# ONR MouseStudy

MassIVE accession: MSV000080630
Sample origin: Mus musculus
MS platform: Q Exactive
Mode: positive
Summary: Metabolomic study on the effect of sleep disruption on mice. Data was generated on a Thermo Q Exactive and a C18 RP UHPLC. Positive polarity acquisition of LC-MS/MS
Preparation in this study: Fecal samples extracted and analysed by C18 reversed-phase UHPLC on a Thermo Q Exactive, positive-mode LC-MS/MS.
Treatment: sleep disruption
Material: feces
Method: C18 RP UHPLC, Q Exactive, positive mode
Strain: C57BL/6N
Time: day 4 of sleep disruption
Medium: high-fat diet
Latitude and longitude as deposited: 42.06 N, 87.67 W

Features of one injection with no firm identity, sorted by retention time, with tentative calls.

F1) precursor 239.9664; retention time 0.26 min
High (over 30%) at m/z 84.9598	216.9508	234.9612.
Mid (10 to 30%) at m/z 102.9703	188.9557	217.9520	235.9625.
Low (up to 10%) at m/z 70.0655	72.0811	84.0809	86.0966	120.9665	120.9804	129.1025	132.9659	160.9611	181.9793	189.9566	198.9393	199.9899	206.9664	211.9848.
Likely inorganic or metal-containing ion.

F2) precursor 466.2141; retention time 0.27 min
High (over 30%) at m/z 70.0655 [C4H8N+]	466.2143 [C17H32N5O10+ precursor].
Mid (10 to 30%) at m/z 112.0869 [C5H10N3+]	243.0975 [C10H15N2O5+]	304.1608 [C11H22N5O5+ (C6H10O5 lost)]	371.1454 [C16H23N2O8+ (CH9N3O2 lost)].
Low (up to 10%) at m/z 60.0562	80.9481	81.0336 [C5H5O+]	84.0809 [C5H10N+]	90.9768	96.9219	112.0755 [C6H10NO+]	140.0819 [C6H10N3O+]	169.9861	175.1187 [C6H15N4O2+]	185.9598	196.0963 [C10H14NO3+]	197.0922 [C9H13N2O3+]	201.9338	214.1070 [C10H16NO4+]	225.0872 [C10H13N2O4+]	232.1179	244.0788 [C5H14N3O8+]	244.1012	245.1132 [C10H17N2O5+]	285.1187	287.1348	311.1349 [C12H23O9+ (C5H9N5O lost)]	337.1707 [C12H25N4O7+ (C5H7NO3 lost)]	344.0973 [C14H18NO9+ (C3H14N4O lost)]	346.1720	353.1441	358.1718	430.1925 [C17H28N5O8+ (2 H2O lost)]	448.2048 [C17H30N5O9+ (H2O lost)].
Ion C17H32N5O10+, likely [M+H]+ of C17H31N5O10; structure open.
Chance of each structure for C17H31N5O10 [M+H]+: N=C(N)NCCCC(NCC(=O)C(O)C(O)C(O)CO)C(=O)NC(CCC(=O)O)C(=O)O (in silico) (0.10); NC(N)=NCCCC(NCC1(O)OCC(O)C(O)C1O)C(=O)NC(CCC(=O)O)C(=O)O (in silico) (0.07); not listed (0.83)

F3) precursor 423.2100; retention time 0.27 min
High (over 30%) at m/z 84.0810 [C5H10N+]	86.0966 [C5H12N+]	129.1025 [C6H13N2O+]	225.0872 [C10H13N2O4+ (C6H18N2O5 lost)]	242.1136 [C10H16N3O4+ (C6H15NO5 lost)]	339.1676	387.1879 [C16H27N4O7+ (2 H2O lost)].
Mid (10 to 30%) at m/z 70.0655 [C4H8N+]	81.0339 [C5H5O+]	82.0653 [C5H8N+]	90.9768	96.9219	110.0713 [C5H8N3+]	111.0441 [C6H7O2+]	128.0704 [C6H10NO2+]	130.0863 [C6H12NO2+]	136.0758 [C8H10NO+]	147.1128 [C6H15N2O2+]	169.9861	203.0518 [C3H11N2O8+]	207.1132 [C11H15N2O2+]	219.0837	220.9346	228.1232 [C11H18NO4+ (C5H13N3O5 lost)]	244.0798	255.1339 [C12H19N2O4+ (C4H12N2O5 lost)]	261.1564 [C10H21N4O4+ (C6H10O5 lost)]	322.1403 [C15H20N3O5+ (CH11NO4 lost)]	340.1692	365.1058	369.1782 [C16H25N4O6+ (3 H2O lost)]	388.1717 [C16H26N3O8+ (H2O + NH3 lost)]	405.1989 [C16H29N4O8+ (H2O lost)]	423.2071 [C16H31N4O9+ precursor].
Low (up to 10%) at m/z 84.0446 [C4H6NO+]	225.1221 [C11H17N2O3+ (C5H14N2O6 lost)].
Ion C16H31N4O9+, likely [M+H]+ of C16H30N4O9; structure open.
Chance of each structure for C16H30N4O9 [M+H]+: NC(=O)CC(NC(=O)C(N)CCCCNCC(=O)C(O)C(O)C(O)CO)C(=O)O (in silico) (0.17); not listed (0.83)

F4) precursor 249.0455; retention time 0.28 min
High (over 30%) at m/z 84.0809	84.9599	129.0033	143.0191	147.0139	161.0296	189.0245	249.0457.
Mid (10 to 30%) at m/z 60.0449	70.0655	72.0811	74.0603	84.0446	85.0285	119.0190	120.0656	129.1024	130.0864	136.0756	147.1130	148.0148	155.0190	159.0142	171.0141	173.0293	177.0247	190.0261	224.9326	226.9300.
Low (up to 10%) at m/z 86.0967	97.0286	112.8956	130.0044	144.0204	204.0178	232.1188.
Losses from the precursor: C2H4O2 to 189.0245. Ranked ion formulas (unconfirmed): C6H9N4O7+ (score 0.09, explains 57%). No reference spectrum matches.

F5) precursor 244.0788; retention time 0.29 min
High (over 30%) at m/z 72.0811 [C4H10N+ (C4H5NaO6 lost)]	244.0793 [C8H15NNaO6+ precursor].
Mid (10 to 30%) at m/z 70.0655 [C4H8N+ (C4H7NaO6 lost)]	84.0810 [C5H10N+ (C3H5NaO6 lost)]	100.0758 [C5H10NO+ (C3H5NaO5 lost)]	112.0506	112.1122	114.0915 [C6H12NO+ (C2H3NaO5 lost)]	116.0707 [C5H10NO2+ (C3H5NaO4 lost)]	129.1387	171.1493	226.0689 [C8H13NNaO5+ (H2O lost)].
Low (up to 10%) at m/z 55.0548 [C4H7+ (C4H8NNaO6 lost)]	60.0449 [C2H6NO+ (C6H9NaO5 lost)]	74.0604 [C3H8NO+ (C5H7NaO5 lost)]	84.0446 [C4H6NO+ (C4H9NaO5 lost)]	84.9600	86.0966 [C5H12N+ (C3H3NaO6 lost)]	104.1071 [C5H14NO+ (C3HNaO5 lost)]	110.0602 [C6H8NO+ (C2H7NaO5 lost)]	110.0713	113.0346	115.0869	118.0864 [C5H12NO2+ (C3H3NaO4 lost)]	129.1024	130.0865 [C6H12NO2+ (C2H3NaO4 lost)]	147.1131	157.0972	158.0928	175.1194	198.9893	204.0182	219.9851	220.9814	226.1196	227.1025.
Ion C8H15NNaO6+, likely [M+Na]+ of C8H15NO6; structure open. A better scan would help confirm this.
Chance of each structure for C8H15NO6 [M+Na]+: N-acetylglucosamine, CC(=O)NC1C(O)OC(CO)C(O)C1O (0.43); N-Acetyl-D-Mannosamine, CC(=O)NC(C=O)C(O)C(O)C(O)CO (0.07); CN(C=O)C1C(O)OC(CO)C(O)C1O (0.06); not listed (0.44)

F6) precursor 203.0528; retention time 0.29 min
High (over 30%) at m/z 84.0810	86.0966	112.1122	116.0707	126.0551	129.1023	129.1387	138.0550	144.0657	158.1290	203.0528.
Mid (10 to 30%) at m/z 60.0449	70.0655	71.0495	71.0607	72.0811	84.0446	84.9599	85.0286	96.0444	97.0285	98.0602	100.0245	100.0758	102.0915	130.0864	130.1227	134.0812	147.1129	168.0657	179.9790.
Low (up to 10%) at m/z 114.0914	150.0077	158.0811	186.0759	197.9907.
Low-mass fragments fit 84.0446 C4H6NO+, 71.0607 C3H7N2+, 60.0449 C2H6NO+. Possible markers: 84.0446 (glutamate or glutamine fragment). No confident formula. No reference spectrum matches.

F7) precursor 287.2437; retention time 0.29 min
High (over 30%) at m/z 100.0758 [C5H10NO+ (*CCCNC(C)=O)]	171.1494 [C9H19N2O+ (*CCCCNCCCNC(C)=O)].
Mid (10 to 30%) at m/z 72.0811 [C4H10N+]	172.1529	222.0853	287.2433 [C14H31N4O2+ precursor].
Low (up to 10%) at m/z 70.0655 [C4H8N+]	84.0446	84.0810 [C5H10N+]	86.0966 [C5H12N+]	101.0791	108.0443	110.0713	116.0707	126.0221	126.0550 [C6H8NO2+ (C8H23N3 lost)]	129.1023	130.0864	143.1180	156.0763	157.0973	166.9631	175.1191 [C6H15N4O2+ (C8H16 lost)]	269.2333 [C14H29N4O+ (H2O lost)].
Likely N1,N12-Diacetylspermine, CC(=O)NCCCNCCCCNCCCNC(C)=O (C14H30N4O2, [M+H]+).
Chance of each structure for C14H30N4O2 [M+H]+: N1,N12-Diacetylspermine, CC(=O)NCCCNCCCCNCCCNC(C)=O (0.71); not listed (0.29)

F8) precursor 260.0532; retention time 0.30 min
High (over 30%) at m/z 84.0810 [C5H10N+ (C3H5KO6 lost)]	86.0966 [C5H12N+ (C3H3KO6 lost)]	129.1024	130.0864 [C6H12NO2+ (C2H3KO4 lost)]	147.1130.
Mid (10 to 30%) at m/z 70.0655 [C4H8N+ (C4H7KO6 lost)]	72.0812 [C4H10N+ (C4H5KO6 lost)]	84.0446 [C4H6NO+ (C4H9KO5 lost)]	84.9598	100.0758 [C5H10NO+ (C3H5KO5 lost)]	144.1021	171.1493	260.0529 [C8H15KNO6+ precursor].
Low (up to 10%) at m/z 56.0499 [C3H6N+]	57.0704 [C4H9+]	60.0449 [C2H6NO+]	74.0605 [C3H8NO+ (C5H7KO5 lost)]	85.0842	86.0603 [C4H8NO+ (C4H7KO5 lost)]	87.0999	88.0394 [C3H6NO2+ (C5H9KO4 lost)]	97.0284 [C5H5O2+ (C3H10KNO4 lost)]	101.1075	102.0549 [C4H8NO2+ (C4H7KO4 lost)]	112.1119	116.0705 [C5H10NO2+ (C3H5KO4 lost)]	128.0706 [C6H10NO2+ (C2H5KO4 lost)]	130.0501 [C5H8NO3+ (C3H7KO3 lost)]	147.0766	172.9428	175.1188	204.1341	213.1235	232.0603	236.9584	242.1864.
Ion C8H15KNO6+, likely [M+K]+ of C8H15NO6; structure open. Another ion of the same compound would help confirm this.

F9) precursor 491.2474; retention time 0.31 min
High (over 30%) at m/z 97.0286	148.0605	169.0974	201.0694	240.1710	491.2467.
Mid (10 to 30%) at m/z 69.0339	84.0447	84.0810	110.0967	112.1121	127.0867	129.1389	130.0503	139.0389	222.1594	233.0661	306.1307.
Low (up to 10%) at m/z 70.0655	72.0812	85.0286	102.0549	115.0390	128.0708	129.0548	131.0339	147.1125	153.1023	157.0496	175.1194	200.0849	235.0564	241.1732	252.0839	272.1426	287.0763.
Low-mass fragments fit 147.1125 C6H15N2O2+, 130.0503 C5H8NO3+, 129.1389 C7H17N2+, 115.0390 C5H7O3+, 112.1121 C7H14N+, 110.0967 C7H12N+, 102.0549 C4H8NO2+, 85.0286 C4H5O2+, 84.0810 C5H10N+, 84.0447 C4H6NO+, 72.0812 C4H10N+, 70.0655 C4H8N+. Possible markers: 84.0810 (lysine or pipecolate immonium), 84.0447 (glutamate or glutamine fragment). No confident formula. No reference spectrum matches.

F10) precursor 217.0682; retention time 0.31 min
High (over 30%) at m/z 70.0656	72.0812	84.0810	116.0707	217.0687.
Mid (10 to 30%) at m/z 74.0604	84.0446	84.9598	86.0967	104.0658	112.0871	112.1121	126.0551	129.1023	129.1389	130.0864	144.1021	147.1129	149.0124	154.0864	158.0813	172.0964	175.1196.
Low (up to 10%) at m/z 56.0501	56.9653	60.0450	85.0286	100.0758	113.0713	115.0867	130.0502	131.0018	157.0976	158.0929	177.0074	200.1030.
Low-mass fragments fit 113.0713 C5H9N2O+, 84.0446 C4H6NO+, 74.0604 C3H8NO+, 70.0656 C4H8N+, 60.0450 C2H6NO+, 56.0501 C3H6N+. Possible markers: 84.0446 (glutamate or glutamine fragment), 70.0656 (proline immonium). No confident formula. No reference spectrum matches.

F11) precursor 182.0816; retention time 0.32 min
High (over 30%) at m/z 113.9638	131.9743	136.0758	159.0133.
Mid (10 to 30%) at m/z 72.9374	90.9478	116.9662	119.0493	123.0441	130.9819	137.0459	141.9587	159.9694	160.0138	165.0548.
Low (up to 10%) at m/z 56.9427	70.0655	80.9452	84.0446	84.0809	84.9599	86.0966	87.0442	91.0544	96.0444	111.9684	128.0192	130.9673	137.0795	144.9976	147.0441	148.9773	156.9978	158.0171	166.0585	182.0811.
Composition C9H12NO3+; not identified further. Some main peaks are unassigned, so the spectrum may be mixed.

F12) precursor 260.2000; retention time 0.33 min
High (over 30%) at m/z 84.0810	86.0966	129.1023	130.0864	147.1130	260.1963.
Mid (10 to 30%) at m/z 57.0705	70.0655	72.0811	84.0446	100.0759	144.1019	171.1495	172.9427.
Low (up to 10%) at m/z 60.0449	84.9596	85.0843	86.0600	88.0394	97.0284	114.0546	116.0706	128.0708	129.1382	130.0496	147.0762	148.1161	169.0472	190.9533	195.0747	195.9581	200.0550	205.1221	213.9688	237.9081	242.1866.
Low-mass fragments fit 86.0966 C5H12N+, 84.0810 C5H10N+, 84.0446 C4H6NO+, 72.0811 C4H10N+, 70.0655 C4H8N+, 57.0705 C4H9+. Possible markers: 86.0966 (leucine or isoleucine immonium), 84.0810 (lysine or pipecolate immonium), 84.0446 (glutamate or glutamine fragment). No confident formula. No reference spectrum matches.

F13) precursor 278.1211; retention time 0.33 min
High (over 30%) at m/z 84.0810 [C5H10N+ (C6H10O7 lost)]	130.0499 [C5H8NO3+ (C6H12O4 lost)]	191.0452	214.1074 [C10H16NO4+ (CH2O2 + H2O lost)]	232.1181 [C10H18NO5+ (CH2O2 lost)]	278.1227 [C11H20NO7+ precursor].
Mid (10 to 30%) at m/z 84.0446 [C4H6NO+ (C7H14O6 lost)]	85.0650 [C5H9O+ (C6H11NO6 lost)]	130.0866 [C6H12NO2+ (C5H8O5 lost)]	149.0230 [C8H5O3+ (C3H15NO4 lost)]	168.1017 [C9H14NO2+ (C2H6O5 lost)]	231.1339	251.0445.
Low (up to 10%) at m/z 56.0501	57.0704	70.0655 [C4H8N+]	74.0605 [C3H8NO+]	85.0285 [C4H5O2+ (C7H15NO5 lost)]	86.0967	97.0283	102.0548 [C4H8NO2+ (C7H12O5 lost)]	110.0713	116.9859	129.1023	143.0015	148.0603 [C5H10NO4+ (C6H10O3 lost)]	154.0857 [C8H12NO2+ (C3H8O5 lost)]	166.0728	170.0811 [C8H12NO3+ (C3H8O4 lost)]	170.9965	172.0968 [C8H14NO3+ (C3H6O4 lost)]	186.1121 [C9H16NO3+ (C2H4O4 lost)]	213.1230	232.1382	233.1226	235.1287.
Tentative composition C11H20NO7+. A better scan would help confirm this.
Chance of each structure for C11H19NO7 [M+H]+: O=C(CN1CCCC1C(=O)O)C(O)C(O)C(O)CO (0.15); N-(1-Deoxy-1-fructosyl)proline, O=C(O)C1CCCN1CC1(O)OC(CO)C(O)C1O (0.10); O=C(O)C1CCCN1CC1(O)OCC(O)C(O)C1O (0.07); O=C(OCC1(O)OC(CO)C(O)C1O)C1CCCN1 (0.03); not listed (0.65)

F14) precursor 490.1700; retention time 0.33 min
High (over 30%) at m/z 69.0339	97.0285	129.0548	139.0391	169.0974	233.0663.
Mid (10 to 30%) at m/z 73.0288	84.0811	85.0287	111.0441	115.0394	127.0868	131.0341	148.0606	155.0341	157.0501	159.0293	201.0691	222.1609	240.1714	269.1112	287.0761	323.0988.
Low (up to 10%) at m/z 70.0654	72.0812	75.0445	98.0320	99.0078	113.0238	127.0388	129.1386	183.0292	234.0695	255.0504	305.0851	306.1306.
Low-mass fragments fit 115.0394 C5H7O3+, 99.0078 C4H3O3+, 85.0287 C4H5O2+, 84.0811 C5H10N+, 75.0445 C3H7O2+, 73.0288 C3H5O2+, 69.0339 C4H5O+. No confident formula. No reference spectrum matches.

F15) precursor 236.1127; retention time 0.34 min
High (over 30%) at m/z 84.0446 [C4H6NO+ (C5H12O5 lost)]	84.0810 [C5H10N+ (C4H8O6 lost)]	126.0551 [C6H8NO2+ (C3H10O4 lost)]	138.0551 [C7H8NO2+ (C2H10O4 lost)]	144.0656 [C6H10NO3+ (C3H8O3 lost)].
Mid (10 to 30%) at m/z 60.0449 [C2H6NO+ (C7H12O5 lost)]	70.0656 [C4H8N+ (C5H10O6 lost)]	72.0811 [C4H10N+ (C5H8O6 lost)]	113.9639	168.0654 [C8H10NO3+ (CH8O3 lost)]	172.9428	186.0764 [C8H12NO4+ (CH6O2 lost)]	204.0872 [C8H14NO5+ (CH4O lost)].
Low (up to 10%) at m/z 57.0705	69.0340	86.0965 [C5H12N+ (C4H6O6 lost)]	96.0443 [C5H6NO+ (C4H12O5 lost)]	97.0286 [C5H5O2+ (C4H13NO4 lost)]	98.0604 [C5H8NO+ (C4H10O5 lost)]	108.0446 [C6H6NO+ (C3H12O5 lost)]	109.0288	110.0716	115.9646	116.0710	127.0389	127.0585	129.1022	130.0863 [C6H12NO2+ (C3H6O4 lost)]	131.9748	139.0585	145.0688	147.1131	154.9322	190.9528	195.9587	213.9687.
Likely Methyl 2-acetamido-2-deoxy-glucopyranoside, COC1OC(CO)C(O)C(O)C1NC(C)=O or a close isomer (C9H17NO6, [M+H]+). Class: Organooxygen compounds.
Chance of each structure for C9H17NO6 [M+H]+: Methyl 2-acetamido-2-deoxy-glucopyranoside, COC1OC(CO)C(O)C(O)C1NC(C)=O (0.28); COC1OC(CO)C(O)C(NC(C)=O)C1O (0.04); COC1OC(C(O)CO)C(O)C1NC(C)=O (0.03); not listed (0.65)

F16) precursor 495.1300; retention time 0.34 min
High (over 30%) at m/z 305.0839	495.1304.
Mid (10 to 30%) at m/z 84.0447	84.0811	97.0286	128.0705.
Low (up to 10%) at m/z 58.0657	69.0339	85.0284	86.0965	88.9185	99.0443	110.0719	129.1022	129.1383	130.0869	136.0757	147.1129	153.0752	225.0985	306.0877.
Low-mass fragments fit 130.0869 C6H12NO2+, 129.1383 C7H17N2+, 85.0284 C4H5O2+, 84.0811 C5H10N+, 84.0447 C4H6NO+, 69.0339 C4H5O+. Possible markers: 84.0811 (lysine or pipecolate immonium). No confident formula. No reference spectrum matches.
